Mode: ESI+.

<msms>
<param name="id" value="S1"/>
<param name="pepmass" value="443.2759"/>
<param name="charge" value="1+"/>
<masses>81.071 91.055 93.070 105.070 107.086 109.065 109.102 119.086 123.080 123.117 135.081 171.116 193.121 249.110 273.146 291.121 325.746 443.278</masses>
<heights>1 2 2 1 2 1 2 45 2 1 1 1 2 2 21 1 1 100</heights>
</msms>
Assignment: Fragments with one fitting formula: 119.086 C9H11+. Formula candidates: C22H39N2O7+ (87% of fragment height). RT = 256 s

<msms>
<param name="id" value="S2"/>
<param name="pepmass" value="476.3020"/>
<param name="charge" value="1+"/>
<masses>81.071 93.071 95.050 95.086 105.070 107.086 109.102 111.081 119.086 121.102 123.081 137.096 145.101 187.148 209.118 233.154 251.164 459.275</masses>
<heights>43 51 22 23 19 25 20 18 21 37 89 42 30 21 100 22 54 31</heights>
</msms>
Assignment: Neutral losses: NH3 to 459.275. Peaks explained: 251.164 C15H23O3+, 209.118 C12H17O3+, 123.081 C8H11O+, 93.071 C7H9+. Ion C27H42NO6+, likely [M+NH4]+ of C27H38O6; structure open. Confidence 0.81. RT = 263 s

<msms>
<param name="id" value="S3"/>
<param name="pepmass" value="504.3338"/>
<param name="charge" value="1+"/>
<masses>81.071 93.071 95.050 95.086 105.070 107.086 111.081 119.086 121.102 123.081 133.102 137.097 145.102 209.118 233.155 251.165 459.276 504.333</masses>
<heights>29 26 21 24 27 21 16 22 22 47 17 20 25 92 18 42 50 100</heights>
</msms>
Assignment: Neutral losses: C2H7N to 459.276. Tentative composition C29H46NO6+. Confidence 0.53. RT = 263 s

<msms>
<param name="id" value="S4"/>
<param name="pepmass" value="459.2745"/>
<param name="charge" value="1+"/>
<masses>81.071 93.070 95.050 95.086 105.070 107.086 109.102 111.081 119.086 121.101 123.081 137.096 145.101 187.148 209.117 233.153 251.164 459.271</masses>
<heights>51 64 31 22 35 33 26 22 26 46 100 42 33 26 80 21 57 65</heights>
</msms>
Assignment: Fragments with one fitting formula: 121.101 C9H13+, 93.070 C7H9+, 81.071 C6H9+. Formula candidates: C27H39O6+ (100% of fragment height). RT = 264 s

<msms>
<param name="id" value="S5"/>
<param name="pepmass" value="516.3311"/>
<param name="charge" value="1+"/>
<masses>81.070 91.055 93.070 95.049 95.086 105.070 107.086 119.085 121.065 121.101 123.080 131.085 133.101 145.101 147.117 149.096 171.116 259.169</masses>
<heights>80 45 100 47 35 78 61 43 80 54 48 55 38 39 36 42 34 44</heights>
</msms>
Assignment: Main product ions: 121.065 C8H9O+, 93.070 C7H9+. Ion C30H46NO6+, likely [M+NH4]+ of C30H42O6; structure open. Confidence 0.80. RT = 269 s

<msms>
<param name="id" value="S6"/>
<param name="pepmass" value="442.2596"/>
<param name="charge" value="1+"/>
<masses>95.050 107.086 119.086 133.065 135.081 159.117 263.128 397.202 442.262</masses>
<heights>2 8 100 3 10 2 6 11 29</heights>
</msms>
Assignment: Neutral losses: C2H7N to 397.202. Formula candidates: C26H36NO5+ (90% of fragment height). Assuming C26H36NO5+: peaks explained: 397.202 C24H29O5+, 119.086 C9H11+. RT = 281 s

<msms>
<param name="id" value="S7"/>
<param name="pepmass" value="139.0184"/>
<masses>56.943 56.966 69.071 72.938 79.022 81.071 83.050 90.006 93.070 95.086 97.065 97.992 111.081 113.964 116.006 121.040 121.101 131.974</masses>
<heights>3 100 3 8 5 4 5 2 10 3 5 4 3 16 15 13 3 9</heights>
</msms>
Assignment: Probably not a sample metabolite as such: calcium adduct ion, CaC4H7N2O+. This scan alone may not settle the call. Confidence 0.89. RT = 282 s

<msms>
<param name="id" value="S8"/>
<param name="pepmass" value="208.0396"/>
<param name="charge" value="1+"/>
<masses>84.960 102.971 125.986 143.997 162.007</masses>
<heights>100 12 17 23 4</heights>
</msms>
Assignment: Probably not a sample metabolite as such: calcium adduct ion, CaC7H10N3O2+. Confidence 0.80. RT = 283 s

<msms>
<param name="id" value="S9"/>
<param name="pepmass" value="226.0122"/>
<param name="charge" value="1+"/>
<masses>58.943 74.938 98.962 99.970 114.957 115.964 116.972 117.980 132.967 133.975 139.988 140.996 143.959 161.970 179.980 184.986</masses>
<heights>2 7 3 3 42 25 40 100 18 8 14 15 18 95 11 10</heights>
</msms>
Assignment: Reads as inorganic or metal-containing ion. Confidence 0.80. RT = 284 s

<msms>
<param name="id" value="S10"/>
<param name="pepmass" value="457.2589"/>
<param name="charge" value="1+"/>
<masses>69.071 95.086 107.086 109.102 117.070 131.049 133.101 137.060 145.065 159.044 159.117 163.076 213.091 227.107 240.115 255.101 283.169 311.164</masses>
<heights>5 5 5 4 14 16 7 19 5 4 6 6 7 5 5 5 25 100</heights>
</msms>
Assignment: Ion C27H37O6+, likely [M+H]+ of C27H36O6; structure open. Confidence 0.71. RT = 284 s.
Candidates, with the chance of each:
C=C1C(=O)C23C(OC(=O)C4CCCCC4)C1CCC2C12COC3(O)C(O)C1C(C)(C)CCC2O as [M+H-H2O]+: 0.15
C=C1C(=O)C23C(OC(=O)C4CCCCC4)C1CCC2C12C=CCC(C)(C)C1C(O)C3(O)OC2 as [M+H]+: 0.14
CC(=O)OC(CC=C(C)CCC=C(C)CCC=C1CC(C=C(C)C)OC1=O)C1=CC(=O)OC1 as [M+H]+: 0.09
none of these: 0.62

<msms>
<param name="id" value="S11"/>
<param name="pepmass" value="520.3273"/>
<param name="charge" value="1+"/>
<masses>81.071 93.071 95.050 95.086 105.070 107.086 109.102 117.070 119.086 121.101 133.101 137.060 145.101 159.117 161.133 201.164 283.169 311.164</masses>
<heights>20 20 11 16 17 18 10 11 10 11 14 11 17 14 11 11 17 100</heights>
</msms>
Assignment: Fragments with one fitting formula: 107.086 C8H11+, 93.071 C7H9+, 81.071 C6H9+. RT = 285 s

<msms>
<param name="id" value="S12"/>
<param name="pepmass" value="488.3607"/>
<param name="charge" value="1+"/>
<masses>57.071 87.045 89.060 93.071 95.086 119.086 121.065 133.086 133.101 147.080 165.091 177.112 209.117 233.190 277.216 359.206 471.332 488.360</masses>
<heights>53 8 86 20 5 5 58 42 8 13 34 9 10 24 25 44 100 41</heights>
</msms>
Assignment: Fragments: 471.332 C26H47O7+, 121.065 C8H9O+, 57.071 C4H9+. Likely CC(C)(C)CC(C)(C)c1ccc(OCCOCCOCCOCCOCCOCCO)cc1 (C26H46O7, [M+NH4]+). Likely class: Benzene and substituted derivatives. Confidence 0.77. RT = 285 s.
Candidates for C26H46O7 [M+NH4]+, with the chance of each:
CC(C)(C)CC(C)(C)c1ccc(OCCOCCOCCOCCOCCOCCO)cc1: 0.77
none of these: 0.23

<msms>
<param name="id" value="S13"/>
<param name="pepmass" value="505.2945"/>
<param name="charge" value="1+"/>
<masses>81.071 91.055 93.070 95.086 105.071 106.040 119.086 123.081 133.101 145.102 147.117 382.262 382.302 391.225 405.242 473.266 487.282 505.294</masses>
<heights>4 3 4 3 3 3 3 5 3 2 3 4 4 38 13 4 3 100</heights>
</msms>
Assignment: Ion C30H42NaO5+, likely [M+Na]+ of C30H42O5; structure open. Another ion of the same compound would help confirm this. Confidence 0.81. RT = 290 s

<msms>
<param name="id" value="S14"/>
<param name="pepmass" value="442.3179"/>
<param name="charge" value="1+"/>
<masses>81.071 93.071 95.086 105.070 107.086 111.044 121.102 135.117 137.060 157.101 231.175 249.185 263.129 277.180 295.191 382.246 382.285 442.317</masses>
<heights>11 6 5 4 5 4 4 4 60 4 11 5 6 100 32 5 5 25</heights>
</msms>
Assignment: Tentative composition C24H44NO6+. This scan alone may not settle the call. Confidence 0.74. RT = 290 s

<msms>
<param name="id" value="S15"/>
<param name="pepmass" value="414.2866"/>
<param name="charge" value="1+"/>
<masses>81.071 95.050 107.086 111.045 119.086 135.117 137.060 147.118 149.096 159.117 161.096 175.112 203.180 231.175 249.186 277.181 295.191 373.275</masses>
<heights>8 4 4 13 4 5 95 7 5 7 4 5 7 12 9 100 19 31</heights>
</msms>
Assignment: Tentative composition C22H40NO6+. This scan alone may not settle the call. Some main peaks are unassigned, so the spectrum may be mixed. RT = 291 s

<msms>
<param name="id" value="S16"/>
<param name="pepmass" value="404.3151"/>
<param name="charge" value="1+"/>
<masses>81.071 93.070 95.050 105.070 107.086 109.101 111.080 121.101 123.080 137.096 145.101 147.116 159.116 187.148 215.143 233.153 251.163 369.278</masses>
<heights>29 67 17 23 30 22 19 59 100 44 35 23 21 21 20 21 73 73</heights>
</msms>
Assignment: Neutral losses: H2O + NH3 to 369.278. Ion C25H42NO3+, likely [M+NH4]+ of C25H38O3; structure open. Confidence 0.82. RT = 296 s

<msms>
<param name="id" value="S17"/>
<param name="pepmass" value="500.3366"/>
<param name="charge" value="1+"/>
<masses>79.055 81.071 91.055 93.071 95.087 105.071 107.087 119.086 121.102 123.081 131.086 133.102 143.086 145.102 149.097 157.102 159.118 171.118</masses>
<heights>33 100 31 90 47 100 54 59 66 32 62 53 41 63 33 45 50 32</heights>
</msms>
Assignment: Ion C30H46NO5+, likely [M+NH4]+ of C30H42O5; structure open. Confidence 0.90. RT = 296 s

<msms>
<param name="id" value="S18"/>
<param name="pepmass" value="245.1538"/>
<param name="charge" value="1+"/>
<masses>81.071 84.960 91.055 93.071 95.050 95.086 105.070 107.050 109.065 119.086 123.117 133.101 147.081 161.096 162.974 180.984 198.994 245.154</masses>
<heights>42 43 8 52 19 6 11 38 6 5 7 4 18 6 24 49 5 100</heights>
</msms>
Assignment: Fragments with one fitting formula: 105.070 C8H9+, 93.071 C7H9+, 81.071 C6H9+. RT = 299 s

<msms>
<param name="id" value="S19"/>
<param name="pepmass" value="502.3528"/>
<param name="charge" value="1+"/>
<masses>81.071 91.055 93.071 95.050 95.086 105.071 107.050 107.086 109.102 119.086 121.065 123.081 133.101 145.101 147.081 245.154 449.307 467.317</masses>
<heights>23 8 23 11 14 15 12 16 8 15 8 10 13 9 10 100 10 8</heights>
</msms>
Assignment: Tentative composition C30H48NO5+. Confidence 0.70. RT = 303 s

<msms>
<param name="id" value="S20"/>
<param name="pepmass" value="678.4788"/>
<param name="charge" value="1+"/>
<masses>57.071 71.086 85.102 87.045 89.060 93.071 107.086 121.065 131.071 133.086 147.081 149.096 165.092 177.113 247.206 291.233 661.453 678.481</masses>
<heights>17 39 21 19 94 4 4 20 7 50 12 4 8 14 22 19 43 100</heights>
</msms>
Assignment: Neutral losses: NH3 to 661.453. [M+NH4]+ of C35H64O11; a weak lead is CC(C)CCCCCCc1ccc(OCCOCCOCCOCCOCCOCCOCCOCCOCCOCCO)cc1 or something close to it. Likely class: Phenol ethers. Confidence 0.52. RT = 307 s.
Candidates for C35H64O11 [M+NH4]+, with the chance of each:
CCCCCCCCCc1ccc(OCCOCCOCCOCCOCCOCCOCCOCCOCCOCCO)cc1: 0.29
CCCCCCC(C)(C)c1ccc(OCCOCCOCCOCCOCCOCCOCCOCCOCCOCCO)cc1: 0.14
CC(C)C(C)CC(C)(C)c1ccc(OCCOCCOCCOCCOCCOCCOCCOCCOCCOCCO)cc1: 0.06
CC(C)CCCCCCc1ccc(OCCOCCOCCOCCOCCOCCOCCOCCOCCOCCO)cc1: 0.03
none of these: 0.48

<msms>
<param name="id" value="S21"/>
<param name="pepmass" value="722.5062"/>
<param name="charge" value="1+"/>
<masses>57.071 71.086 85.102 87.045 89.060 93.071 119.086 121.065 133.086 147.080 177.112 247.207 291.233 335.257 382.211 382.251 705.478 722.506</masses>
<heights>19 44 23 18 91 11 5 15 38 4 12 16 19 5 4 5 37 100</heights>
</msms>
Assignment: Neutral losses: NH3 to 705.478. [M+NH4]+ of C37H68O12; a weak lead is CCCCCCCCCc1ccc(OCCOCCOCCOCCOCCOCCOCCOCCOCCOCCOCCO)cc1 or something close to it. Likely class: Phenol ethers. Confidence 0.52. RT = 307 s.
Candidates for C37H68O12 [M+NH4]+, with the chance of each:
CCCCCCCCCc1ccc(OCCOCCOCCOCCOCCOCCOCCOCCOCCOCCOCCO)cc1: 0.37
CCCCCCC(C)(C)c1ccc(OCCOCCOCCOCCOCCOCCOCCOCCOCCOCCOCCO)cc1: 0.11
CCC(C)CCC(CC)c1ccc(OCCOCCOCCOCCOCCOCCOCCOCCOCCOCCOCCO)cc1: 0.06
none of these: 0.46

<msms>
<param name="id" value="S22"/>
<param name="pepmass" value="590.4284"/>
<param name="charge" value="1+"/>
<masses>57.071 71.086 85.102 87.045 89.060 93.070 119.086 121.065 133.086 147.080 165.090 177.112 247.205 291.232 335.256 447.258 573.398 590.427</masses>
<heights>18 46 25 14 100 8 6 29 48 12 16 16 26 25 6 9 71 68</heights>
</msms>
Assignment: Assigned ions: 573.398 C31H57O9+, 291.232 C19H31O2+, 247.205 C17H27O+, 121.065 C8H9O+, 85.102 C6H13+, 71.086 C5H11+. [M+NH4]+ of C31H56O9; a weak lead is CCCCCCCCCc1ccc(OCCOCCOCCOCCOCCOCCOCCOCCO)cc1 or something close to it. Likely class: Phenol ethers. Confidence 0.53. RT = 308 s.
Candidates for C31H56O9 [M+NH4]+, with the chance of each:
CCCCCCCCCc1ccc(OCCOCCOCCOCCOCCOCCOCCOCCO)cc1: 0.42
CCCCCCC(C)(C)c1ccc(OCCOCCOCCOCCOCCOCCOCCOCCO)cc1: 0.07
CCC(C)CCC(CC)c1ccc(OCCOCCOCCOCCOCCOCCOCCOCCO)cc1: 0.03
none of these: 0.48

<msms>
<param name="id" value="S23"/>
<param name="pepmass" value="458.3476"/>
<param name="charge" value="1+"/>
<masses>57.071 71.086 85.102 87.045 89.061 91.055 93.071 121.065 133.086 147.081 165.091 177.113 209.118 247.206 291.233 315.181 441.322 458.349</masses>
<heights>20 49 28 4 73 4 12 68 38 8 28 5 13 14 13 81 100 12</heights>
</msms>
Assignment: Neutral losses: NH3 to 441.322. Peaks explained: 441.322 C25H45O6+, 315.181 C16H27O6+. [M+NH4]+ of C25H44O6; a weak lead is CCCCCCC(C)(C)c1ccc(OCCOCCOCCOCCOCCO)cc1 or something close to it. Likely class: Benzene and substituted derivatives. Confidence 0.52. RT = 308 s.
Candidates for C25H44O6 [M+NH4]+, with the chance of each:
CCCCCCC(C)(C)c1ccc(OCCOCCOCCOCCOCCO)cc1: 0.40
CCCCCCCCCc1ccc(OCCOCCOCCOCCOCCO)cc1: 0.12
CCC(C)CCC(CC)c1ccc(OCCOCCOCCOCCOCCO)cc1: 0.03
none of these: 0.45

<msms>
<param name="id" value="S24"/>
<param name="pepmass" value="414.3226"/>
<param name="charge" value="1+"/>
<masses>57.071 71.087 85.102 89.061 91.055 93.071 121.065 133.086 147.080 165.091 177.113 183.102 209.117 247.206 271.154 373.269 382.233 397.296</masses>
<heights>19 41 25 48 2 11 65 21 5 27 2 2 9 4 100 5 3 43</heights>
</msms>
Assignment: Neutral losses: NH3 to 397.296. Fragments: 397.296 C23H41O5+, 271.154 C14H23O5+, 121.065 C8H9O+. Ion C23H44NO5+, likely [M+NH4]+ of C23H40O5; structure open. Confidence 0.97. RT = 308 s.
Candidates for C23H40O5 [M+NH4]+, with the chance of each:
CCCCCCC(C)(C)c1ccc(OCCOCCOCCOCCO)cc1: 0.30
none of these: 0.70

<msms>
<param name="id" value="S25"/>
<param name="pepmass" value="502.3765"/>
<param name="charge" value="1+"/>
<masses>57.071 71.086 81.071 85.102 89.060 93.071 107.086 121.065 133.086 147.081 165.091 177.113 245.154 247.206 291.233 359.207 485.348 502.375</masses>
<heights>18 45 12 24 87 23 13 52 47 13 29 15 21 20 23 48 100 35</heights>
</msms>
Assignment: [M+NH4]+ of C27H48O7; a weak lead is CCCCCCCCCc1ccc(OCCOCCOCCOCCOCCOCCO)cc1 or something close to it. Likely class: Benzene and substituted derivatives. Confidence 0.51. RT = 309 s.
Candidates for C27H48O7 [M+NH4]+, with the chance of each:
CCCCCCC(C)(C)c1ccc(OCCOCCOCCOCCOCCOCCO)cc1: 0.21
CCCCCCCCCc1ccc(OCCOCCOCCOCCOCCOCCO)cc1: 0.14
none of these: 0.65

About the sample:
Sample origin: Globba schomburgkii
Acquired on: Q Exactive
Preparation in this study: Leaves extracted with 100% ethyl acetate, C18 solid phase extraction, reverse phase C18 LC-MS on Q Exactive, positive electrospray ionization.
Material: leaves
Extract: ethyl acetate (100%)
Method: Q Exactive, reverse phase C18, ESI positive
Data set: sdiv ecometabolomics toydataset
Keywords: ecometabolomics
